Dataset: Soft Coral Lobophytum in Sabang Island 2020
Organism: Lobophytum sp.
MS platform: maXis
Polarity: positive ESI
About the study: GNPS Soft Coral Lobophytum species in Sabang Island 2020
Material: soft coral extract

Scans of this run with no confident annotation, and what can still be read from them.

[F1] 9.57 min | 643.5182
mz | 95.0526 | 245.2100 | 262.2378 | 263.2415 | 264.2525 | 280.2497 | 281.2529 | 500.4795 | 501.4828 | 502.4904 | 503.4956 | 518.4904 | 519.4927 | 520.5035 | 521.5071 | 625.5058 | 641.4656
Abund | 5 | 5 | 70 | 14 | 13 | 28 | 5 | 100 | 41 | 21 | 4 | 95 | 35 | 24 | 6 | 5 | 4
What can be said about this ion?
Best ion formula, uncertain: C36H72N2O5P+. Another ion of the same compound would help confirm this.

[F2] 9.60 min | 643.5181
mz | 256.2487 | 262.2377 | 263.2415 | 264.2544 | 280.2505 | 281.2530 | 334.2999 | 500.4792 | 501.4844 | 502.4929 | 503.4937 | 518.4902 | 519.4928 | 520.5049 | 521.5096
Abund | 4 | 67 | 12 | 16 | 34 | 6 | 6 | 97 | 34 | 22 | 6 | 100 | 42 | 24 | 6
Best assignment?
Best ion formula, uncertain: C36H72N2O5P+. Another ion of the same compound would help confirm this.

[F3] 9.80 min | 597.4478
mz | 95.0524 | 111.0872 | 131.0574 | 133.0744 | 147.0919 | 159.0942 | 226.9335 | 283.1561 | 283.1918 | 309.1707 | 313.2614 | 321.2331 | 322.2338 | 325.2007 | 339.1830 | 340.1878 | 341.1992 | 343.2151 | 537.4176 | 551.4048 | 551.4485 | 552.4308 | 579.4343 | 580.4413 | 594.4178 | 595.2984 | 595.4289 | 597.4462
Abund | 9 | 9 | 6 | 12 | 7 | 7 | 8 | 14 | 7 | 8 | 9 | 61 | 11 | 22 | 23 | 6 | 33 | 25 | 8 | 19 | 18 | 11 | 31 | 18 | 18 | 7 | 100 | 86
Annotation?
Losses from the precursor: C2H6O to 551.4048. Fragments with one fitting formula: 147.0919 C9H11N2+.

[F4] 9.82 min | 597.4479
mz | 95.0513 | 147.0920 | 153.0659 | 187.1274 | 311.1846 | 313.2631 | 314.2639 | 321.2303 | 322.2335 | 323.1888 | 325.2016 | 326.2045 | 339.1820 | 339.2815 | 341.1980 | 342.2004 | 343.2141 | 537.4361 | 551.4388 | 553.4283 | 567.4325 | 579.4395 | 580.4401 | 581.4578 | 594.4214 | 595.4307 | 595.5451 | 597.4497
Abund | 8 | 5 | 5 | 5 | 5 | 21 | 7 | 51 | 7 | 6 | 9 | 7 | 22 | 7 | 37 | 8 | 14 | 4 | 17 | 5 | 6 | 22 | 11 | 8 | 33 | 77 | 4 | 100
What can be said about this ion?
Fragments with one fitting formula: 153.0659 C7H9N2O2+, 147.0920 C9H11N2+.

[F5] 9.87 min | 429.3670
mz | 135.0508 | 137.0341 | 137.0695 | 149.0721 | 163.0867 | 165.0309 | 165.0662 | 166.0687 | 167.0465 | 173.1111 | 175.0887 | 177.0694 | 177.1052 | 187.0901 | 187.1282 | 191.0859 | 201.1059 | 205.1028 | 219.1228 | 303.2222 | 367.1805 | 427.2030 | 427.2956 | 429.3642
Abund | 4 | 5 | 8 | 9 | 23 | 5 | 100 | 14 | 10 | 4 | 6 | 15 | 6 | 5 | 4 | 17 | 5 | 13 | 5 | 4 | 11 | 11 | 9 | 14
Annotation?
Not annotated.

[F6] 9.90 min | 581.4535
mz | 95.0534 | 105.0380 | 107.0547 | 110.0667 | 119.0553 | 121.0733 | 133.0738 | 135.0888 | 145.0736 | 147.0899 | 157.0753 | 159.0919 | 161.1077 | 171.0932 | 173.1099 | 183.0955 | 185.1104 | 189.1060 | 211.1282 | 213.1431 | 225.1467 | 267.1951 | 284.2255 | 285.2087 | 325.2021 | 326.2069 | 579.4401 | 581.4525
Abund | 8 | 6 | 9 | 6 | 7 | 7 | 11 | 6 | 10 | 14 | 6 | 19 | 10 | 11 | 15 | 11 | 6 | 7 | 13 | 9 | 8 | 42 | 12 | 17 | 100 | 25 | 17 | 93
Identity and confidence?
Fragments with one fitting formula: 161.1077 C10H13N2+, 159.0919 C10H11N2+. Commonly read as 159.0919 (tryptophan immonium), though other structures fit.

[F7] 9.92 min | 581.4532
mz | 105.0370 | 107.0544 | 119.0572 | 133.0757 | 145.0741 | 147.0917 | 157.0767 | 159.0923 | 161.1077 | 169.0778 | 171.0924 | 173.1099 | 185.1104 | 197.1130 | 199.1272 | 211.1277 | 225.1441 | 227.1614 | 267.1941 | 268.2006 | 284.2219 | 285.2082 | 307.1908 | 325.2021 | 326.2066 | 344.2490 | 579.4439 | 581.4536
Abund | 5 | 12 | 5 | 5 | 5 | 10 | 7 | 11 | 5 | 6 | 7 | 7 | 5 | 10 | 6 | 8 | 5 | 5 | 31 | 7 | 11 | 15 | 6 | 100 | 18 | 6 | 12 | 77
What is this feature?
Fragments with one fitting formula: 147.0917 C9H11N2+, 133.0757 C8H9N2+.

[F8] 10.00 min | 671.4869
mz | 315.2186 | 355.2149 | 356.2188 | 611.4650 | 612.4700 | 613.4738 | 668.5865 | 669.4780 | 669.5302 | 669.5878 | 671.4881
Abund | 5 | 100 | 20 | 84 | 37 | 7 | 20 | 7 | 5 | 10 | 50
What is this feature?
Best ion formula, uncertain: C39H68NaO7+.

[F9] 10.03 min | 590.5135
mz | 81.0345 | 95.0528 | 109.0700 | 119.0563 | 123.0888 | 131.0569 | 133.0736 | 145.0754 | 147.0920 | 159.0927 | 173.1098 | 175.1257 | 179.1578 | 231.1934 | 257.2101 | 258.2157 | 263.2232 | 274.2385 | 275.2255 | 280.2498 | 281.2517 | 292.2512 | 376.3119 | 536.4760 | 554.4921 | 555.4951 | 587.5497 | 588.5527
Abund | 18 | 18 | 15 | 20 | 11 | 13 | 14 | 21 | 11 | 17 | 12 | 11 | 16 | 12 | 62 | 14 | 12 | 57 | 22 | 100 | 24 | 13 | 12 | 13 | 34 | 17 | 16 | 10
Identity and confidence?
Losses from the precursor: 2 H2O to 554.4921. Fragments with one fitting formula: 147.0920 C9H11N2+.

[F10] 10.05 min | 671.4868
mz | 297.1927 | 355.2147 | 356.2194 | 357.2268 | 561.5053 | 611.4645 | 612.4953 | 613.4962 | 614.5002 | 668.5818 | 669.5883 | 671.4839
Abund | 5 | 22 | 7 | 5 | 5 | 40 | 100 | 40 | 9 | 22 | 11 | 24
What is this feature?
The ion is C39H68NaO7+.

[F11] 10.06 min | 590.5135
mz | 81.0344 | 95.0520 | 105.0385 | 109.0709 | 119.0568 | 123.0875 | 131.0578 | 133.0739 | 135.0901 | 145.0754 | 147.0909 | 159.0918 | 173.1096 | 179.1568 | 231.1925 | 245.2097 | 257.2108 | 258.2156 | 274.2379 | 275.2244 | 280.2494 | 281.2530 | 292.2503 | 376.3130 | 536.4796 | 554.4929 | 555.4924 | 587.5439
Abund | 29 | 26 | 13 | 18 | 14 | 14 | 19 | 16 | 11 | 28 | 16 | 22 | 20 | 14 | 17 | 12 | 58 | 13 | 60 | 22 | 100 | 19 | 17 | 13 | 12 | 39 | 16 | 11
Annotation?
Losses from the precursor: 3 H2O to 536.4796. Fragments with one fitting formula: 159.0918 C10H11N2+. Commonly read as 159.0918 (tryptophan immonium), though other structures fit.

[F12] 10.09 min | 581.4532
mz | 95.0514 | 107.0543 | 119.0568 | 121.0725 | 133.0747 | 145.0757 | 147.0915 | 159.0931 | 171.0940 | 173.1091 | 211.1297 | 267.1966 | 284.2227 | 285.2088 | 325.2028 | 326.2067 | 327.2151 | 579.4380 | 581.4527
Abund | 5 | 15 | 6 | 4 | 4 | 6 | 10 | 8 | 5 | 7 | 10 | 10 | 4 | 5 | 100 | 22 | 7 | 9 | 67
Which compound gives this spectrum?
Fragments with one fitting formula: 147.0915 C9H11N2+, 145.0757 C9H9N2+.

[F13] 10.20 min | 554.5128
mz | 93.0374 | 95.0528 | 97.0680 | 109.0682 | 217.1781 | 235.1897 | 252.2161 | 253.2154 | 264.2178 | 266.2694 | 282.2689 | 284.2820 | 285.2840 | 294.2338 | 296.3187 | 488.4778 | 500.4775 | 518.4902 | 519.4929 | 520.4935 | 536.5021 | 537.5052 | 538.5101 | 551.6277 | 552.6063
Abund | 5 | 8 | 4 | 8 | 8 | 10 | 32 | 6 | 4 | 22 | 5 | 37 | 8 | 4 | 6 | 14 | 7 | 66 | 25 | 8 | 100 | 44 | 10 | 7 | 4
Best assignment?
Losses from the precursor: H2O to 536.5021, 2 H2O to 518.4902.

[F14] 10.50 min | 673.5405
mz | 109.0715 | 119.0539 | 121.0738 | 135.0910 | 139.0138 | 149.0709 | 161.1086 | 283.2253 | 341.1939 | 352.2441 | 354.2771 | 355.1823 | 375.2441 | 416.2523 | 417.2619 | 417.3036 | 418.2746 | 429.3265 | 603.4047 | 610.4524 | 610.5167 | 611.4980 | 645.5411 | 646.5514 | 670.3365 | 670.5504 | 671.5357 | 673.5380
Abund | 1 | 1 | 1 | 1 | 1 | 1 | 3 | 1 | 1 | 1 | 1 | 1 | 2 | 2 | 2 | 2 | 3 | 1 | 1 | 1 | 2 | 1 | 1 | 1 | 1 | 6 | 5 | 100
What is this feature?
Fragments with one fitting formula: 139.0138 C5H3N2O3+.

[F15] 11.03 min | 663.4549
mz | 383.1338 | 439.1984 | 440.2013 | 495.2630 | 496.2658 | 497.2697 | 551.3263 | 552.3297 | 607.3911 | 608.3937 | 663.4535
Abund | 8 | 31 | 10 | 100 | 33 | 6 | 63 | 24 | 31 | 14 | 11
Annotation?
Best ion formula, uncertain: C42H64O4P+. The call may need more than this one scan.

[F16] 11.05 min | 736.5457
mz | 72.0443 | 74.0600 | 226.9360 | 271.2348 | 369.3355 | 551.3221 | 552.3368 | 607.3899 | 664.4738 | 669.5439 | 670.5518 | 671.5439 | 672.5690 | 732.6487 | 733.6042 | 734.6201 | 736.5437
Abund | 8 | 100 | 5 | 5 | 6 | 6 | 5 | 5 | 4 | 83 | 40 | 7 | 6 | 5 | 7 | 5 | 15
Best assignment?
Fragments with one fitting formula: 74.0600 C3H8NO+, 72.0443 C3H6NO+.

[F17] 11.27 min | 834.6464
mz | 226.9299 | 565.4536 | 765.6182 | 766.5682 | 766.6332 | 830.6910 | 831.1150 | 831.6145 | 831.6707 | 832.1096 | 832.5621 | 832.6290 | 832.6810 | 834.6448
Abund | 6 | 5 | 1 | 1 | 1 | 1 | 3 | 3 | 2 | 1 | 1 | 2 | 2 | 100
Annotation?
Best ion formula, uncertain: C47H89NNaO9+. Another ion of the same compound would help confirm this.

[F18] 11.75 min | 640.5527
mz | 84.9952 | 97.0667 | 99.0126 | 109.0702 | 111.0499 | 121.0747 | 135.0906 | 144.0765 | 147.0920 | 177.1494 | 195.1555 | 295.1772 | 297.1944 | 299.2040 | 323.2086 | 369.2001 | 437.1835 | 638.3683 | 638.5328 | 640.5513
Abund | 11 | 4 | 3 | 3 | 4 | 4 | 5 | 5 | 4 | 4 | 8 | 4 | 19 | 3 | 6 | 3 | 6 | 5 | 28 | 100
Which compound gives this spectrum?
Fragments with one fitting formula: 147.0920 C9H11N2+, 144.0765 C5H10N3O2+.

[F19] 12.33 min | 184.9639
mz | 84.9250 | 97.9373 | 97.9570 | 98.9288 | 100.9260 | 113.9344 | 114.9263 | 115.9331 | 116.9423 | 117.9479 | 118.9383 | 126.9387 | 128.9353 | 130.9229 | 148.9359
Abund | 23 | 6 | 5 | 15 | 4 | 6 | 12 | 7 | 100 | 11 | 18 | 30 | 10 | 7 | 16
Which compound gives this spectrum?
Likely inorganic or metal-containing ion. Estimated probability 0.80.

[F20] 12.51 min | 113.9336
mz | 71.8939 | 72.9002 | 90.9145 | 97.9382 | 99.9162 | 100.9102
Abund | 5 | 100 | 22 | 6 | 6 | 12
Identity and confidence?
Likely inorganic or metal-containing ion. Estimated probability 0.80.
